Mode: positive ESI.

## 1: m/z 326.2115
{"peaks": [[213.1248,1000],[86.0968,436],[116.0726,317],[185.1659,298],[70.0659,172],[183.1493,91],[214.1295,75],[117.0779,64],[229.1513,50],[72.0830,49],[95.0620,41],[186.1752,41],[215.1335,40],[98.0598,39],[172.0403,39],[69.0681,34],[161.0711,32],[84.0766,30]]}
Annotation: [M+H]+ of C16H27N3O4; a weak lead is Ile-Pro-Pro, CCC(C)C(N)C(=O)N1CCCC1C(=O)N1CCCC1C(=O)O or something close to it. Likely class: Polypeptides. Confidence 0.51. Eluted at 2.0 min.
Chance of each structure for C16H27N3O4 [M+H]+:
Ile-Pro-Pro, CCC(C)C(N)C(=O)N1CCCC1C(=O)N1CCCC1C(=O)O 0.32
Leu-Pro-Pro, CC(C)CC(N)C(=O)N1CCCC1C(=O)N1CCCC1C(=O)O 0.26
something else 0.42
Assigned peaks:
213.1248 C10H17N2O3+
185.1659 C10H21N2O+
183.1493 C10H19N2O+
95.0620 C5H7N2+
86.0968 C5H12N+
70.0659 C4H8N+

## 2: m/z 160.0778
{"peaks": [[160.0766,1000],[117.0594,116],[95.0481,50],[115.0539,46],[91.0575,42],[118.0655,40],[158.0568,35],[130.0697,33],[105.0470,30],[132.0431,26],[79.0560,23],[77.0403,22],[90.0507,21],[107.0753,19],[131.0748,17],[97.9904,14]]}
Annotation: C10H10NO+; most likely C10H9NO as [M+H]+. No structure assigned. Eluted at 2.0 min.

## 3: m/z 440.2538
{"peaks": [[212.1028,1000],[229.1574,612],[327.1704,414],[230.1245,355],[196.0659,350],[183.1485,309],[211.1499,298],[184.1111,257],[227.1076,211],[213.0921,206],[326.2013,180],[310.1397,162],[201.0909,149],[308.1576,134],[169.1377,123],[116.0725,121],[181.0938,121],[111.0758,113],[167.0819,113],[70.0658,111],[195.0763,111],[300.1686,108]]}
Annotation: C20H34N5O6+; most likely C20H33N5O6 as [M+H]+. No structure assigned. This scan alone may not settle the call. Confidence 0.85. Eluted at 2.0 min.
Chance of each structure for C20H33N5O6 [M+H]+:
CCC(C)C(N)C(=O)N1CCCC1C(=O)NC(CC(N)=O)C(=O)N1CCCC1C(=O)O (in silico) 0.05
CC(C)CC(N)C(=O)N1CCCC1C(=O)NC(CC(N)=O)C(=O)N1CCCC1C(=O)O (in silico) 0.05
something else 0.90
Assigned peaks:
327.1704 C19H23N2O3+
310.1397 C14H20N3O5+
230.1245 C8H16N5O3+
229.1574 C16H21O+
227.1076 C15H15O2+
213.0921 C14H13O2+
212.1028 C9H14N3O3+
211.1499 C16H19+
201.0909 C13H13O2+
195.0763 C9H11N2O3+
184.1111 C13H14N+
183.1485 C10H19N2O+
181.0938 C4H13N4O4+
167.0819 C8H11N2O2+
116.0725 C5H10NO2+
70.0658 C4H8N+

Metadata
Organism or sample type: Pseudomonas aeruginosa
Acquired on: microTOF LC
This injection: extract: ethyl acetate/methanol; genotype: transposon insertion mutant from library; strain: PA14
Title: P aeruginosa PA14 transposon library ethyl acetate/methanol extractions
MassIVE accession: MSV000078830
